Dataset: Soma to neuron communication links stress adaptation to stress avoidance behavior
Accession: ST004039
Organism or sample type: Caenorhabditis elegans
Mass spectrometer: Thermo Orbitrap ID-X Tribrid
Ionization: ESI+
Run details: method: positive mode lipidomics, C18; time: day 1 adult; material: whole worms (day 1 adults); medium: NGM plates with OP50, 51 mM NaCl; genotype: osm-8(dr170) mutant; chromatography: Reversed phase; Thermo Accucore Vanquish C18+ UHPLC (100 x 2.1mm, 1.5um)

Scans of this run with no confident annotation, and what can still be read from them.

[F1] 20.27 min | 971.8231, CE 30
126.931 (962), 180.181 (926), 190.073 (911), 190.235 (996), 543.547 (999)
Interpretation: Tentative composition C57H113NO8P+. What was isolated is the M+1 isotope of that ion. The spectrum may be mixed.

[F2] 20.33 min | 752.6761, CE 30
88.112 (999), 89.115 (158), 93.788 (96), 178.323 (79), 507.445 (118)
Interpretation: Composition C46H90NO6+; not identified further. The spectrum may be mixed.

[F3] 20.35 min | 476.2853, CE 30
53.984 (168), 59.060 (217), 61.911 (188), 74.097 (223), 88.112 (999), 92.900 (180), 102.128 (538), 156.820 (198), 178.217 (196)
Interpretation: Formula candidates: C23H42NO9+ (score 0.42, explains 46%). By mass alone: 102.128 C6H16N+, 88.112 C5H14N+, 74.097 C4H12N+, 59.060 C2H7N2+. The spectrum may be mixed.

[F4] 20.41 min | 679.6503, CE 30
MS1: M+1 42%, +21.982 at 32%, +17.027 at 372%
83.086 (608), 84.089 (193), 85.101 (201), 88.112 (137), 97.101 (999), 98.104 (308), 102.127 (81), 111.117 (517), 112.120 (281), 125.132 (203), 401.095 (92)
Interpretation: Tentative composition C44H85O4+. What was isolated is the M+2 isotope of that ion.

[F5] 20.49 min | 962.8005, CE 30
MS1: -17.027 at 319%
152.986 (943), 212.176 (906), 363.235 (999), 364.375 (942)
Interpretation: Tentative composition C62H106NO6+. What was isolated is the M+2 isotope of that ion.

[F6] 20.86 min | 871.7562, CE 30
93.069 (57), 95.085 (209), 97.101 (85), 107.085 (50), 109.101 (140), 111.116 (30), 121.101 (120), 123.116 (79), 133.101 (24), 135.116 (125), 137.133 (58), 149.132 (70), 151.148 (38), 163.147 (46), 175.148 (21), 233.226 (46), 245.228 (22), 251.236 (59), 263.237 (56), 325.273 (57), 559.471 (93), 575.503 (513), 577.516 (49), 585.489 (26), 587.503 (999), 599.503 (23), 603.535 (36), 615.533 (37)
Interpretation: Tentative composition C55H100NO6+.

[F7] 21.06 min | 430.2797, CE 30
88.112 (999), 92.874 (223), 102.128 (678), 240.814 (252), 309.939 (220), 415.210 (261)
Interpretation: Formula candidates: C22H40NO7+ (score 0.18, explains 48%). By mass alone: 102.128 C6H16N+, 88.112 C5H14N+.

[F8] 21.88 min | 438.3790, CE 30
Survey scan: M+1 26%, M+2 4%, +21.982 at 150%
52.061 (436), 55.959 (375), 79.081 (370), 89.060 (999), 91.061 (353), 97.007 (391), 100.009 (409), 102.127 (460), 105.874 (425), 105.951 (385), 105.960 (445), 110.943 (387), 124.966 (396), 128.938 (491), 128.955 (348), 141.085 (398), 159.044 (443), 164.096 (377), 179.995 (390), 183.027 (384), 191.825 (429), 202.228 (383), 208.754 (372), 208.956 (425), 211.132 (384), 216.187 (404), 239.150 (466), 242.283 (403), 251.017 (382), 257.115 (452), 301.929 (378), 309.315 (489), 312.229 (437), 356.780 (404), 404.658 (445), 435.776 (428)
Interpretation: Tentative composition C23H52NO6+. The call may need more than this one scan. Some main peaks are unassigned, so the spectrum may be mixed.

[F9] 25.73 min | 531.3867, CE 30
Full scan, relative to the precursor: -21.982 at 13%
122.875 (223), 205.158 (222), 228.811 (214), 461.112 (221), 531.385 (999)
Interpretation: Composition C27H56NaO8+; not identified further. This ion alone may not settle the call.

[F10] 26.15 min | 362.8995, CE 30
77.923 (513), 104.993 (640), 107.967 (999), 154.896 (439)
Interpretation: Likely inorganic or metal-containing ion. The spectrum may be mixed.

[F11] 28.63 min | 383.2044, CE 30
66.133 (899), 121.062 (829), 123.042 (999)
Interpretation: Tentative composition C18H32NaO7+. This ion alone may not settle the call. The spectrum may be mixed.
Peaks:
- 121.062 C6H10NaO+
- 123.042 C5H8NaO2+

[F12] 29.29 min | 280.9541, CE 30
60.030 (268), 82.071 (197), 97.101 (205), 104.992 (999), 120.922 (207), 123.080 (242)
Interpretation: Not annotated. The spectrum may be mixed.

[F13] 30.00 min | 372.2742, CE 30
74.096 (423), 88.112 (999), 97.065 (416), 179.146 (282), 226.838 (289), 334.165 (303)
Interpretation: Tentative composition C20H38NO5+. The spectrum may be mixed.
Peaks:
- 74.096 C4H12N+
- 88.112 C5H14N+
- 97.065 C6H9O+
